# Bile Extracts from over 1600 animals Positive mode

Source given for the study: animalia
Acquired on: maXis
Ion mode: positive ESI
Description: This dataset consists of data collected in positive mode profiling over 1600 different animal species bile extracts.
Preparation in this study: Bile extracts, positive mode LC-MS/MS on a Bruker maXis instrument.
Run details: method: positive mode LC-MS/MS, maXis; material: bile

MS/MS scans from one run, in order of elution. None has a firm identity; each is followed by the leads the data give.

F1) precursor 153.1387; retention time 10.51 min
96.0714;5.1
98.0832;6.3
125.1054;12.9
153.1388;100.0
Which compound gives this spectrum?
Ion formula C9H17N2+; adduct and structure open. This scan alone may not settle the call.

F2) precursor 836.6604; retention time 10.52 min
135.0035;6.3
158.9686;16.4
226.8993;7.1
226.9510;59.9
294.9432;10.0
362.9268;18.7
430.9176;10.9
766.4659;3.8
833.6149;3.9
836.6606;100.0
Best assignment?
Ion formula probably C47H91NNaO9+. This ion alone may not settle the call.

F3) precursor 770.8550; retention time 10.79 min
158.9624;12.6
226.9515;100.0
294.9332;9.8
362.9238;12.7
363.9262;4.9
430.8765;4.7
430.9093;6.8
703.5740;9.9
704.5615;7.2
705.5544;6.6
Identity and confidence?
Likely salt cluster ion: C11H7O18F6Na10+.

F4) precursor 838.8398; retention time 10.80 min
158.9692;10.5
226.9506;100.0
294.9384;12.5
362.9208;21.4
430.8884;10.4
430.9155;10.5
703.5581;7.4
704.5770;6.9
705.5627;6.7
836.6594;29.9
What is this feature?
Likely salt cluster ion: C12H8O20F6Na11+. This scan alone may not settle the call.

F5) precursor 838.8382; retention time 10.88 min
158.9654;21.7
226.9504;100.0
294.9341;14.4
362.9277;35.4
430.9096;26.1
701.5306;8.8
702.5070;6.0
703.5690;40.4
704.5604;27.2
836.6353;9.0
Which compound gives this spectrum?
Likely salt cluster ion: C12H12O24Na13+. This scan alone may not settle the call.

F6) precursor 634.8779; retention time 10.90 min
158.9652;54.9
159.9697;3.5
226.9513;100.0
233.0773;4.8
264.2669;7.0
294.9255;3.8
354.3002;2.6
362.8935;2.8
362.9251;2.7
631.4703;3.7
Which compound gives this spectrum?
Likely inorganic or metal-containing ion.

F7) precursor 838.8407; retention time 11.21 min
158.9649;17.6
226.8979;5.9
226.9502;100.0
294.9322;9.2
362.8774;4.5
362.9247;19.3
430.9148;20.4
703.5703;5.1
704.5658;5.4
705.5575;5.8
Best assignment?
Likely salt cluster ion: C12H8O20F6Na11+.

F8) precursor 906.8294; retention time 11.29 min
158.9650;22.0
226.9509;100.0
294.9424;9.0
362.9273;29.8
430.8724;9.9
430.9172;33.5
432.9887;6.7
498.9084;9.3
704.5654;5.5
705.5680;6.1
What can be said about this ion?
Likely salt cluster ion: C13H13O26Na14+. This scan alone may not settle the call.

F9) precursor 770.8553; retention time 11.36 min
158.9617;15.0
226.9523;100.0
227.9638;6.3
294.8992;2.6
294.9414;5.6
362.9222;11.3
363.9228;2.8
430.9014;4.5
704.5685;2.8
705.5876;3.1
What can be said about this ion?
Likely salt cluster ion: C11H7O18F6Na10+.

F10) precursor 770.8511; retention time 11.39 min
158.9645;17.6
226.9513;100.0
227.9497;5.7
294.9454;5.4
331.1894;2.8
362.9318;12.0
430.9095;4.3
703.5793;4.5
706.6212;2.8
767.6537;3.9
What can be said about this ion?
Likely salt cluster ion: C11H7O18F6Na10+.

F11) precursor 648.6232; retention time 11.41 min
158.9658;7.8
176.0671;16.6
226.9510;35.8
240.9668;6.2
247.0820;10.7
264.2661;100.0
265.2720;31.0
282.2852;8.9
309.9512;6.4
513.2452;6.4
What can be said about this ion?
Ion formula probably C42H82NO3+.

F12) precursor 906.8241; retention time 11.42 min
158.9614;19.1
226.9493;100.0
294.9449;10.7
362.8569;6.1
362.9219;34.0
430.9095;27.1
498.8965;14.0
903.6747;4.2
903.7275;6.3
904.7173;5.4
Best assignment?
Likely salt cluster ion: C13H13O26Na14+.

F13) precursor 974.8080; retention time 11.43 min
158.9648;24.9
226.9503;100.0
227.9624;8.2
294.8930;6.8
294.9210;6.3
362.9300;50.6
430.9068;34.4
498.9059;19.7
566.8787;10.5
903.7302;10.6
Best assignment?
Likely salt cluster ion: C14H10O24F6Na13+.

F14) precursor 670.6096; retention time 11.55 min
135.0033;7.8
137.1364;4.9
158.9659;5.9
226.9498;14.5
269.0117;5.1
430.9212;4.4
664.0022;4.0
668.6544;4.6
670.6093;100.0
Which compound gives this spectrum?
Ion formula probably C42H81NNaO3+. This ion alone may not settle the call.

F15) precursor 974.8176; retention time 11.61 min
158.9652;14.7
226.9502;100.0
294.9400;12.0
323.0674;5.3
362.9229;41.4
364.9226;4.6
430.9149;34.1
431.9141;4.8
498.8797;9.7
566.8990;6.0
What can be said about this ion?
Ion formula probably C63H108NO6+. This scan alone may not settle the call. Much of the strong signal is not assigned to this ion.

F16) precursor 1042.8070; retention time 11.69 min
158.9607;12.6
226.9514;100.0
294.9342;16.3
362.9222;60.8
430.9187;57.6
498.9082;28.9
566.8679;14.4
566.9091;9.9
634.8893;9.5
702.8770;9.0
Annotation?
Likely salt cluster ion: C15H11O26F6Na14+.

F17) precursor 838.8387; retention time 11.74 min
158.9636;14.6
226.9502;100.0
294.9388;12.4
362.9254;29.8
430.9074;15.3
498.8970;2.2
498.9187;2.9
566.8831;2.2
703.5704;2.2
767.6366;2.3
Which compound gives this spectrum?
Likely salt cluster ion: C12H8O20F6Na11+.

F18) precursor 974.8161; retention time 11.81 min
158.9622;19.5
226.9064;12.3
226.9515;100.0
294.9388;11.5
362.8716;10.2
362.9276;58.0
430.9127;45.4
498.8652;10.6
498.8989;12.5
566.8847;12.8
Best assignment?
Likely salt cluster ion: C14H14O28Na15+.

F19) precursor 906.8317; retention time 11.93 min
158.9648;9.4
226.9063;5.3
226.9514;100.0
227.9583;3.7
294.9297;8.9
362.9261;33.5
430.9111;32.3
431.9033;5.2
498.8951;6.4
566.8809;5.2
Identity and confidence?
Likely salt cluster ion: C13H9O22F6Na12+. This scan alone may not settle the call.

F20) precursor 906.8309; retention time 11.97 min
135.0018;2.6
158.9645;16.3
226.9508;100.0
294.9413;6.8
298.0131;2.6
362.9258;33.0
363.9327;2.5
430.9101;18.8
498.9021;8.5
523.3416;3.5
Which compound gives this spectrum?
Likely salt cluster ion: C13H9O22F6Na12+. This scan alone may not settle the call.

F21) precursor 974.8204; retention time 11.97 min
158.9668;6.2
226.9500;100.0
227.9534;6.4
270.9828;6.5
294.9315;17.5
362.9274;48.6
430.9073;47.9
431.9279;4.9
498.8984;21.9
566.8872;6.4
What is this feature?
Likely salt cluster ion: C14H14O28Na15+.

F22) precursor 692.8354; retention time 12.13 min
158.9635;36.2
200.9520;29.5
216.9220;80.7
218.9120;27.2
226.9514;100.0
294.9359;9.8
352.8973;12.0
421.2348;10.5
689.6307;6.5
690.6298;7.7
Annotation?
Likely inorganic or metal-containing ion.

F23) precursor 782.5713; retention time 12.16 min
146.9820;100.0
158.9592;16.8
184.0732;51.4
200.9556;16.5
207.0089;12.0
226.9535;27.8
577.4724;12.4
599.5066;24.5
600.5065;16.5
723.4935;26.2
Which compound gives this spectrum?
Ion formula probably C44H81NO8P+. This scan alone may not settle the call.

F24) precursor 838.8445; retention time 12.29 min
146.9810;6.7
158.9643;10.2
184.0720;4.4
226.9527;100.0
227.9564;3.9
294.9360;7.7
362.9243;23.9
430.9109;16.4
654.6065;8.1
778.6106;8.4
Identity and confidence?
Likely salt cluster ion: C12H8O20F6Na11+.

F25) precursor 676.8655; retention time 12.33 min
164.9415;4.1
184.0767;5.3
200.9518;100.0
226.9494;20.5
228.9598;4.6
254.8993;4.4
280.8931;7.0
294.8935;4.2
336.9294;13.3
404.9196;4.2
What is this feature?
Likely inorganic or metal-containing ion.
